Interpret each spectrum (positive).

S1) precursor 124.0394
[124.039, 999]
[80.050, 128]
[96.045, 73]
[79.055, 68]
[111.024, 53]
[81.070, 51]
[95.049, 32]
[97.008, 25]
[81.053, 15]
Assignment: [M+H]+ of C6H5NO2; best candidate, uncertain: nicotinic acid, O=C(O)c1cccnc1. Eluted at 1.6 min.

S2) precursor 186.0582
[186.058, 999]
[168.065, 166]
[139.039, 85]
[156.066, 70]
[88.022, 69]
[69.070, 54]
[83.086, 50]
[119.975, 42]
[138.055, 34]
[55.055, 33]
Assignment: Neutral losses: CH4S to 138.055. Low-mass fragments fit 138.055 C7H8NO2+, 83.086 C6H11+, 69.070 C5H9+, 55.055 C4H7+. No formula scored well. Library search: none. Eluted at 1.6 min.

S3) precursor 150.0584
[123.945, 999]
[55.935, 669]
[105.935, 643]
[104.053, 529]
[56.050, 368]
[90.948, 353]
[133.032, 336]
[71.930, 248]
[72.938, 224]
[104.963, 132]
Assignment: Ion formula C5H12NO2S+; adduct and structure open. Much of the strong signal is not assigned to this ion. Eluted at 1.7 min.

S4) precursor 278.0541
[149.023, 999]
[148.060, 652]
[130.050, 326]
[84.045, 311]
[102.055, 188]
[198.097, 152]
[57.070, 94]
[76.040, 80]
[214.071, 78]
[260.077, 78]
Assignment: Neutral losses: SO3 to 198.097. Low-mass fragments fit 130.050 C5H8NO3+, 102.055 C4H8NO2+, 84.045 C4H6NO+, 76.040 C2H6NO2+, 57.070 C4H9+. No formula scored well. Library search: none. Eluted at 1.7 min.

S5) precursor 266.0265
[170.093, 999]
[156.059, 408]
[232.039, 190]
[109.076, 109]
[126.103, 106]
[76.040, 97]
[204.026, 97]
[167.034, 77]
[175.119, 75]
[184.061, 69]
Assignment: Neutral losses: H2S to 232.039. Low-mass fragments fit 76.040 C2H6NO2+. No formula scored well. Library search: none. Eluted at 1.7 min.

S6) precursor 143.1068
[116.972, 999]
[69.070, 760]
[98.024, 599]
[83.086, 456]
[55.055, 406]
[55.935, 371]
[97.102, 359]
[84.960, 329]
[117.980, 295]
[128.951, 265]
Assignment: Ion C8H15O2+, likely [M+H]+ of C8H14O2; structure open. Much of the strong signal is not assigned to this ion. Eluted at 1.7 min.

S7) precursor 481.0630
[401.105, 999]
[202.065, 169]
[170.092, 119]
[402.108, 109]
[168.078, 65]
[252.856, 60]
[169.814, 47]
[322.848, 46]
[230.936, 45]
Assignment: Low-mass fragments fit 170.092 C7H12N3O2+, 168.078 C7H10N3O2+. No formula scored well. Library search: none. Eluted at 1.7 min.

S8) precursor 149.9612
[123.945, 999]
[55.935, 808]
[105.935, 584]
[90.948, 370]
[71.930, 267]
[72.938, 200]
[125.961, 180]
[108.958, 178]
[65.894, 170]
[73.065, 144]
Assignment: Reads as inorganic or metal-containing ion. (p = 0.80). Eluted at 1.8 min.

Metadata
Organism: Pavona decussata
Mass spectrometer: ThermoTM Q-ExactiveTM mass spectrometer
Preparation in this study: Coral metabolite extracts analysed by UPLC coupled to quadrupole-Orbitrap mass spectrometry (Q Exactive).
This injection: material: coral
Dataset: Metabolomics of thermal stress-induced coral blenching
